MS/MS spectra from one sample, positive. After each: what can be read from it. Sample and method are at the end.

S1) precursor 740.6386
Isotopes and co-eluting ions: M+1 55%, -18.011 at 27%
51.9301/53
57.0698/211 <C4H9+>
67.0543/232 <C5H7+>
71.0854/161 <C5H11+>
81.0698/106 <C6H9+>
83.0852/105 <C6H11+>
85.1007/135 <C6H13+>
92.0099/112
95.0851/200 <C7H11+>
97.1006/56 <C7H13+>
102.1278/112
109.1009/588 <C8H13+>
111.1166/42 <C8H15+>
123.1166/102 <C9H15+>
155.1064/60 <C9H15O2+>
173.1170/156 <C9H17O3+>
239.2355/69 <C16H31O+>
467.3705/1000 <C28H51O5+>
484.3983/56 <C28H54NO5+>
516.1126/42
551.5030/349 <C35H67O4+>
659.8852/47
Call: Ion formula probably C44H86NO7+. Retention 22.0 min. Energy setting: 30.

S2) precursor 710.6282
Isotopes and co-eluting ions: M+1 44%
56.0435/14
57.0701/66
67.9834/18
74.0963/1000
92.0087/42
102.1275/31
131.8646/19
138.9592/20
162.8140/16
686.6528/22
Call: Tentative formulas, best first: C43H84NO6+ 0.89. Low-mass fragments fit 74.0963 C4H12N+, 57.0701 C4H9+. Retention 22.0 min. Energy setting: 30.

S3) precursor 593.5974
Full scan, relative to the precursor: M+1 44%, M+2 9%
309.3243/240
310.3091/1000 <C20H40NO+>
327.3355/178 <C20H43N2O+>
593.5958/13 <C38H77N2O2+ precursor>
Call: [M+H]+ of C38H76N2O2; probably CCCCCCCCCCCCCCCCCC(=O)NCCNC(=O)CCCCCCCCCCCCCCCCC or a near isomer. Likely class: Fatty Acyls. Retention 22.1 min. Energy setting: 30.
Possible structures for C38H76N2O2 [M+H]+ (probability): CCCCCCCCCCCCCCCCCC(=O)NCCNC(=O)CCCCCCCCCCCCCCCCC (0.75); none of these (0.25)

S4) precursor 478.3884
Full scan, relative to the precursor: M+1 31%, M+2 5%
71.0855/25
88.1117/1000 <C5H14N+>
Call: Ion formula probably C29H52NO4+. Retention 22.0 min. Energy setting: 30.

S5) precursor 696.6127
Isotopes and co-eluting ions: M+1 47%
60.0808/1000 <C3H10N+>
69.0344/35
88.1120/59 <C5H14N+>
92.0078/103
92.0135/49
102.1278/196 <C6H16N+>
103.1310/48
123.1476/38
127.1617/37
496.2547/42
549.4404/45
691.1919/46
Call: Ion formula probably C42H82NO6+. Retention 22.0 min. Energy setting: 30.

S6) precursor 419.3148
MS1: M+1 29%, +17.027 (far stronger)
57.0700/344 <C4H9+>
71.0854/815 <C5H11+>
85.1009/419 <C6H13+>
91.9137/61
149.0229/1000 <C8H5O3+>
176.9489/68
192.8547/66
362.3617/74
381.0014/79
Call: C26H43O4+; most likely C26H42O4 as [M+H]+. No structure assigned. Likely class: Benzene and substituted derivatives. Retention 22.1 min. Energy setting: 30.
Possible structures for C26H42O4 [M+H]+ (probability): Diisononyl phthalate, CC(C)CCCCCCOC(=O)c1ccccc1C(=O)OCCCCCCC(C)C (0.30); Bis(3,5,5-trimethylhexyl) phthalate, CC(CCOC(=O)c1ccccc1C(=O)OCCC(C)CC(C)(C)C)CC(C)(C)C (0.05); bis(2,4-dimethylheptyl) benzene-1,2-dicarboxylate, CCCC(C)CC(C)COC(=O)c1ccccc1C(=O)OCC(C)CC(C)CCC (0.03); none of these (0.62)

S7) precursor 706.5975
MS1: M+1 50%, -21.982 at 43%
57.0701/238 <C4H9+>
67.0541/431 <C5H7+>
71.0491/685 <C4H7O+>
81.0698/415 <C6H9+>
83.0855/417 <C6H11+>
88.1117/439
92.0068/317
92.0112/618
93.0695/254 <C7H9+>
95.0853/661 <C7H11+>
97.1009/288 <C7H13+>
109.1005/342 <C8H13+>
123.1171/295 <C9H15+>
126.0179/230
135.1166/278 <C10H15+>
245.2781/274
407.3148/896 <C25H43O4+>
409.3298/1000 <C25H45O4+>
474.3912/265 <C30H52NO3+>
526.2437/272
601.5161/633 <C39H69O4+>
Call: Ion formula probably C43H80NO6+. Retention 22.0 min. Energy setting: 30.

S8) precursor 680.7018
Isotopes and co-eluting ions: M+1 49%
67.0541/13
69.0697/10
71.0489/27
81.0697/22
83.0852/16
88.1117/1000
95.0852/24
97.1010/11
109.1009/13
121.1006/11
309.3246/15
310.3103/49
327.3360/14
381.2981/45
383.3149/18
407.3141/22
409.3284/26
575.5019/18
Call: Tentative formulas, best first: C43H90N3O2+ 0.54. Under C43H90N3O2+: fragment formulas: 310.3103 C20H40NO+, 88.1117 C5H14N+. Retention 22.1 min. Energy setting: 30.

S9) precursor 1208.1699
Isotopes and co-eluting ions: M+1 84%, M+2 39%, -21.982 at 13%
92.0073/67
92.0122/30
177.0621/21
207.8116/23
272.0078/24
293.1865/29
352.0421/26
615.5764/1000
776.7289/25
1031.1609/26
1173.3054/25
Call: Ion formula probably C76H152N4NaO4+. This ion alone may not settle the call. Some main peaks are unassigned, so the spectrum may be mixed. Retention 22.1 min. Energy setting: 30.

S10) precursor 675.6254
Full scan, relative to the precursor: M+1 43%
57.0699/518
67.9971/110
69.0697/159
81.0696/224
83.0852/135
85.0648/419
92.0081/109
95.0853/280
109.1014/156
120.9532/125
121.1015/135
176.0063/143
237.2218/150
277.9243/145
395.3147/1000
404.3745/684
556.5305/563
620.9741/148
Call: Low-mass fragments fit 109.1014 C8H13+, 95.0853 C7H11+, 85.0648 C5H9O+, 83.0852 C6H11+, 81.0696 C6H9+, 69.0697 C5H9+, 57.0699 C4H9+. Retention 22.1 min. Energy setting: 30.

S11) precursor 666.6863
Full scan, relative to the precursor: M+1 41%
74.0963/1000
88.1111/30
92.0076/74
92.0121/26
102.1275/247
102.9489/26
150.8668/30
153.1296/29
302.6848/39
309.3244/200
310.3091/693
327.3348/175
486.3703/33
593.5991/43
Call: Tentative formulas, best first: C42H88N3O2+ 0.29. Low-mass fragments fit 102.1275 C6H16N+, 74.0963 C4H12N+. Retention 22.0 min. Energy setting: 30.

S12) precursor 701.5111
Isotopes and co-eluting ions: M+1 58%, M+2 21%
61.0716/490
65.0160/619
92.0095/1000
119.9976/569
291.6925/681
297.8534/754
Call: Composition C41H74KO6+; not identified further. This ion alone may not settle the call. Some main peaks are unassigned, so the spectrum may be mixed. Retention 21.9 min. Energy setting: 30.

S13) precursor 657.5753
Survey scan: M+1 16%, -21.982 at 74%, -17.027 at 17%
57.0700/321 <C4H9+>
67.0541/277 <C5H7+>
69.0697/393 <C5H9+>
70.0728/263
71.0490/890 <C4H7O+>
71.0852/207 <C5H11+>
72.0526/242
81.0698/401 <C6H9+>
83.0852/348 <C6H11+>
92.0108/689
93.0697/227 <C7H9+>
95.0853/547 <C7H11+>
164.1520/254
306.0614/244
381.3015/223
382.3029/647
383.3078/1000
384.3138/764
385.3178/986
386.3218/427
400.1037/272
552.4947/752
Call: Ion formula probably C38H77N2O6+. This ion alone may not settle the call. Retention 22.0 min. Energy setting: 30.

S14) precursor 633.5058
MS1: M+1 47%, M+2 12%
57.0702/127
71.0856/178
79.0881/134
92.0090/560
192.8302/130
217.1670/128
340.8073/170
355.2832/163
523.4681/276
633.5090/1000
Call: Low-mass fragments fit 71.0856 C5H11+, 57.0702 C4H9+. Retention 22.0 min. Energy setting: 30.

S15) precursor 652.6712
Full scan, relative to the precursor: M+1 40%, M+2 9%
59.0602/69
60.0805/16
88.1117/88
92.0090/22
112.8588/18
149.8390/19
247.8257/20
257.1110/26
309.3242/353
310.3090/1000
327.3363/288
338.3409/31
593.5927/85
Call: Low-mass fragments fit 88.1117 C5H14N+, 59.0602 C2H7N2+. Retention 22.1 min. Energy setting: 30.

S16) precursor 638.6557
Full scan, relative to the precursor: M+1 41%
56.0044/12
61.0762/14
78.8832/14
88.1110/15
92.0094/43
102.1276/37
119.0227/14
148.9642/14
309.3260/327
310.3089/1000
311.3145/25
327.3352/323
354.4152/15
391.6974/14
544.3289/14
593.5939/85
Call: Tentative formulas, best first: C40H84N3O2+ 0.47. Retention 22.1 min. Energy setting: 30.

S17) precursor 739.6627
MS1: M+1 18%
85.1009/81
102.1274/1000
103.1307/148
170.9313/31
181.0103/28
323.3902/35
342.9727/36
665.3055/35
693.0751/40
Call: Low-mass fragments fit 102.1274 C6H16N+, 85.1009 C6H13+. Retention 22.0 min. Energy setting: 30.

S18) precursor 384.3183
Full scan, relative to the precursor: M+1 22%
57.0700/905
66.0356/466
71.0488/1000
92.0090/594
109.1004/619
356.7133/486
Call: Ion formula probably C23H43O4+. Retention 22.0 min. Energy setting: 30.

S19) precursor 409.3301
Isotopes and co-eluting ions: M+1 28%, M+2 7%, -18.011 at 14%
57.0010/244
69.0698/481 <C5H9+>
71.0490/1000 <C4H7O+>
81.0700/477 <C6H9+>
83.0851/388 <C6H11+>
92.0085/538
95.0853/500 <C7H11+>
97.1010/578 <C7H13+>
120.8563/278
121.1014/324 <C9H13+>
249.8867/331
279.8262/316
409.3324/454 <C25H45O4+ precursor>
Call: Composition C25H45O4+; not identified further. This scan alone may not settle the call. Retention 21.9 min. Energy setting: 30.

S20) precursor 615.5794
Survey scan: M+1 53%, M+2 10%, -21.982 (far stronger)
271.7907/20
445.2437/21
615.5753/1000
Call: Composition C38H76N2NaO2+; not identified further. This ion alone may not settle the call. Retention 22.0 min. Energy setting: 30.

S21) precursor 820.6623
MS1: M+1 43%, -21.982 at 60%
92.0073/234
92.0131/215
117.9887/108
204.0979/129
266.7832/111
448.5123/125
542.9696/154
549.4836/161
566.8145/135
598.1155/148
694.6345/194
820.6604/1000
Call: Composition C47H91NNaO8+; not identified further. This ion alone may not settle the call. Retention 22.1 min. Energy setting: 30.

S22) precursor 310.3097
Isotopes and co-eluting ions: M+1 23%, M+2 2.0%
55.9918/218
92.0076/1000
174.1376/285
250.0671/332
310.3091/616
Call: Ion formula probably C20H40NO+. Some main peaks are unassigned, so the spectrum may be mixed. Retention 22.1 min. Energy setting: 30.

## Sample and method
Species: Mus musculus
Mass spectrometer: Thermo Q Exactive Orbitrap
Genotype: Bckdha knockout
Material: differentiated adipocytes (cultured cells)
Treatment: iso-FA 16:0[D7] tracer
Strain: 3T3-L1
Cobalamin: 500 nM
Time: 96 h
Dose: 100 uM
Data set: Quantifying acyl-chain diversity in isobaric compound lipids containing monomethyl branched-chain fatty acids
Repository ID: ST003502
